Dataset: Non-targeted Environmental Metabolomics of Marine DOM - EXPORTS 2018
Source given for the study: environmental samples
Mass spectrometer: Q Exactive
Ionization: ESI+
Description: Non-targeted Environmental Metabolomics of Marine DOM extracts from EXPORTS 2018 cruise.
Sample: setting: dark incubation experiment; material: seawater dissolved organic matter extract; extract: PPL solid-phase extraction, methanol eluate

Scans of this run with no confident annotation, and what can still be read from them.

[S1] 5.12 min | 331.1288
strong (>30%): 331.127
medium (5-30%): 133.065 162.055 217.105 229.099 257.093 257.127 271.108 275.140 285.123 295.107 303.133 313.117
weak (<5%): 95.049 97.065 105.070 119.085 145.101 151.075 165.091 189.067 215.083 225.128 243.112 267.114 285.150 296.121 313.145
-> Neutral losses: CO to 303.133, 2 H2O to 295.107, CH2O2 to 285.123, C2H4O2 to 271.108. Low-mass fragments fit 151.075 C9H11O2+, 145.101 C11H13+, 105.070 C8H9+, 97.065 C6H9O+, 95.049 C6H7O+. No formula scored well. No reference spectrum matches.

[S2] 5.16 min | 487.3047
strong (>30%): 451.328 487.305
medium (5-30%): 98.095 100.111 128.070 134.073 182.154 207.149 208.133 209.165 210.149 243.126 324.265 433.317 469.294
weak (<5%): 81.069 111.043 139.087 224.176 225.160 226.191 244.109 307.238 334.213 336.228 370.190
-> Neutral losses: H2O to 469.294, HCl to 451.328. Low-mass fragments fit 139.087 C7H11N2O+, 128.070 C6H10NO2+. No formula scored well. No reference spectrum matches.

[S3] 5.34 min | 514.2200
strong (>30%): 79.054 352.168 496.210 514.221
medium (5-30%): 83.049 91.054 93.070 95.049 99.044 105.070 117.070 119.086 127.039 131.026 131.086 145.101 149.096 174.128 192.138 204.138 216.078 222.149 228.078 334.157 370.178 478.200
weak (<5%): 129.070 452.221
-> Neutral losses: H2O to 496.210, 2 H2O to 478.200, C6H10O5 to 352.168. Low-mass fragments fit 131.086 C10H11+, 127.039 C6H7O3+, 105.070 C8H9+, 91.054 C7H7+, 79.054 C6H7+. Commonly read as 91.054 (benzyl or tropylium), though other structures fit. Tentative formulas, best first: C24H37NO9P+ (100% of fragment height); C29H33NNaO6+ (100% of fragment height); C26H37KNO7+ (100% of fragment height). The first would be C24H36NO9P as [M+H]+. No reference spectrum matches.

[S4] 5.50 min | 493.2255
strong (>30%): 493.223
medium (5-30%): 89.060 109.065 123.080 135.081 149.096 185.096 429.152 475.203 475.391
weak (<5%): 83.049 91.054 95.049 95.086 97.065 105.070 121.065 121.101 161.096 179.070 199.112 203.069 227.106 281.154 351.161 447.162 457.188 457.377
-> Low-mass fragments fit 149.096 C10H13O+, 135.081 C9H11O+, 109.065 C7H9O+, 95.049 C6H7O+, 89.060 C4H9O2+. Commonly read as 89.060 (polyethylene glycol unit), though other structures fit. No formula scored well. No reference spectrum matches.

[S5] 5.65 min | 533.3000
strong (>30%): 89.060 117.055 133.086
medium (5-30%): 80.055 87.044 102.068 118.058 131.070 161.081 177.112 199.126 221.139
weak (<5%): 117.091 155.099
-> Tentative composition C22H46NO13+. The selected precursor is its M+1 isotope peak. (p = 0.56)

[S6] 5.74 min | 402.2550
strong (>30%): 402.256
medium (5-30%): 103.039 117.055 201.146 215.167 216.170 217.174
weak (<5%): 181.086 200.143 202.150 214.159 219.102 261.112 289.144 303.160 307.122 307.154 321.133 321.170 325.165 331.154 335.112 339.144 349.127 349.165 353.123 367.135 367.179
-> Low-mass fragments fit 117.055 C5H9O3+, 103.039 C4H7O3+. No formula scored well. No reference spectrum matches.

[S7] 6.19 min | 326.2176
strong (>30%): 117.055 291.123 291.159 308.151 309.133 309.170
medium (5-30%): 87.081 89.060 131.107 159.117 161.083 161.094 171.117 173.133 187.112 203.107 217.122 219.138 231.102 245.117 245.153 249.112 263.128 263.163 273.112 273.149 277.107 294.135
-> Low-mass fragments fit 131.107 C7H15O2+, 117.055 C5H9O3+, 89.060 C4H9O2+, 87.081 C5H11O+. Commonly read as 89.060 (polyethylene glycol unit), though other structures fit. No formula scored well. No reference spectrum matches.

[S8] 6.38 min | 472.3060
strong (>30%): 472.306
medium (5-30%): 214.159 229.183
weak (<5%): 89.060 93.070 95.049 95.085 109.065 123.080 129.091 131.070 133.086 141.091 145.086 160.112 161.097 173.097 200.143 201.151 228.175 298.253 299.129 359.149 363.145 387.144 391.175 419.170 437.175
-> Fragments: 228.175 C16H22N+, 214.159 C15H20N+, 129.091 C7H13O2+. Tentative composition C28H42NO5+. (p = 0.56)

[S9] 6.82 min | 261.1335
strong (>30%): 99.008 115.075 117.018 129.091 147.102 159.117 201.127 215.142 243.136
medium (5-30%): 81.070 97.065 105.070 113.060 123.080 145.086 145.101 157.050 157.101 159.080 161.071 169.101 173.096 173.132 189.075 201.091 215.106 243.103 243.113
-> Neutral losses: C5H8O4 to 129.091, C6H10O4 to 115.075, C6H12O6 to 81.070. Low-mass fragments fit 147.102 C7H15O3+, 129.091 C7H13O2+, 117.018 C4H5O4+, 115.075 C6H11O2+, 99.008 C4H3O3+. Tentative formulas, best first: C12H21O6+ (59% of fragment height). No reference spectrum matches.

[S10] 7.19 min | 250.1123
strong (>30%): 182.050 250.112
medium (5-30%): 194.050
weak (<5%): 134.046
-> Neutral losses: C4H8 to 194.050, C5H8 to 182.050. Fragment formulas: 194.050 C7H8N5S+, 182.050 C6H8N5S+. [M+H]+ of C11H15N5S; best candidate, uncertain: N-(3-methylbut-2-enyl)-2-methylsulfanyl-7H-purin-6-amine, CSc1nc(NCC=C(C)C)c2[nH]cnc2n1. (p = 0.61).
Ranked candidates for C11H15N5S [M+H]+: N-(3-methylbut-2-enyl)-2-methylsulfanyl-7H-purin-6-amine, CSc1nc(NCC=C(C)C)c2[nH]cnc2n1 61% | other 39%

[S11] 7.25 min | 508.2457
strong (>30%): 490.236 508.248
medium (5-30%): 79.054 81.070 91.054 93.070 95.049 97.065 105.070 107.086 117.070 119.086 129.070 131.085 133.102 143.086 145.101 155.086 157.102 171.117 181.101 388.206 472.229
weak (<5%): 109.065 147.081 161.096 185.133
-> Neutral losses: H2O to 490.236. Low-mass fragments fit 143.086 C11H11+, 129.070 C10H9+, 105.070 C8H9+, 95.049 C6H7O+, 91.054 C7H7+. Tentative formulas, best first: C31H35NNaO4+ (96% of fragment height); C23H39N3NaO6S+ (96% of fragment height). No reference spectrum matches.

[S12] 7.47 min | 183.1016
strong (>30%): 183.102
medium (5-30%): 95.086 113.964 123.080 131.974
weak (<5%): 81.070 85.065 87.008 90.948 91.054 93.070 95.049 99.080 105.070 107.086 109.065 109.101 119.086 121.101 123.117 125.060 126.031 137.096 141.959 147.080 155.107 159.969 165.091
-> Neutral losses: H2O to 165.091, CO to 155.107, CH2O2 to 137.096, C2H2O3 to 109.101. Ion C10H15O3+, likely [M+H]+ of C10H14O3; structure open. (p = 0.77)

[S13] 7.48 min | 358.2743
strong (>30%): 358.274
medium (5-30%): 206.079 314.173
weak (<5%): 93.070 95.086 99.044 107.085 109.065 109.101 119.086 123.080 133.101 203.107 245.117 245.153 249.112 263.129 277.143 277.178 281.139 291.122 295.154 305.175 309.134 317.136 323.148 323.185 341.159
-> Low-mass fragments fit 119.086 C9H11+, 109.101 C8H13+, 99.044 C5H7O2+, 95.086 C7H11+, 93.070 C7H9+. No formula scored well. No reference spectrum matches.

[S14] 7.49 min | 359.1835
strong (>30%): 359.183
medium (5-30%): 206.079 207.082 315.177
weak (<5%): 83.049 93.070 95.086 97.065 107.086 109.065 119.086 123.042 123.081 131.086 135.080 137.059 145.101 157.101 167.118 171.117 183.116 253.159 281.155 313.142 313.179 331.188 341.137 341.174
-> Neutral losses: CO to 331.188, CH2O2 to 313.179, C2H6O to 313.142. Low-mass fragments fit 157.101 C12H13+, 119.086 C9H11+, 109.065 C7H9O+, 97.065 C6H9O+, 95.086 C7H11+. No formula scored well. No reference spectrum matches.

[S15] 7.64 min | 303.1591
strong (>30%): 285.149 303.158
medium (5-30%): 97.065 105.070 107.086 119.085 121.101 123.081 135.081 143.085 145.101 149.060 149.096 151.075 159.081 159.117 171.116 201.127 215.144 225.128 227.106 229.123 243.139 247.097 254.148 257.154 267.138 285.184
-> Likely calcium adduct ion: CaC15H28O2Na+. (p = 0.52)

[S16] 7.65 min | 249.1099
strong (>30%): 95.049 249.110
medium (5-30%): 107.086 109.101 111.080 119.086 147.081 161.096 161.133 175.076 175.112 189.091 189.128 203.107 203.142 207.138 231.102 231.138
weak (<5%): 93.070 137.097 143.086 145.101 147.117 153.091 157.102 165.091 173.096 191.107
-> Ion C12H18NaO4+, likely [M+Na]+ of C12H18O4; structure open. Another ion of the same compound would help confirm this. (p = 0.86)

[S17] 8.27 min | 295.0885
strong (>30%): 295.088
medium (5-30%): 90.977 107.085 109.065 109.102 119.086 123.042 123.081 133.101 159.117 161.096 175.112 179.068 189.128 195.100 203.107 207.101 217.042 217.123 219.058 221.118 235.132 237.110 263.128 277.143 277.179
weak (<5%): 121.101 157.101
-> Neutral losses: C6H6 to 217.042. Low-mass fragments fit 109.065 C7H9O+. No formula scored well. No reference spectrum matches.

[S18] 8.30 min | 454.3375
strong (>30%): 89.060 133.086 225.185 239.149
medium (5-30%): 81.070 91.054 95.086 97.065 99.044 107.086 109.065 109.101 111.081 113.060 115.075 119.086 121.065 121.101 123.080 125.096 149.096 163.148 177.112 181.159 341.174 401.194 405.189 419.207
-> Main product ions: 239.149 C10H23O6+, 133.086 C6H13O3+, 89.060 C4H9O2+. Ion C22H48NO8+, likely [M+NH4]+ of C22H44O8; structure open. (p = 0.87)

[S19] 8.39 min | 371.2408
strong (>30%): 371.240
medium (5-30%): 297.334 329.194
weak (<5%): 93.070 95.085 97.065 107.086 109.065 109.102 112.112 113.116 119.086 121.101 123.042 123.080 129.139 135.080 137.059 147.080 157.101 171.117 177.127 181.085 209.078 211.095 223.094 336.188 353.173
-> Neutral losses: C3H6 to 329.194. Ion C18H36NaO6+, likely [M+Na]+ of C18H36O6; structure open. Another ion of the same compound would help confirm this. (p = 0.75)
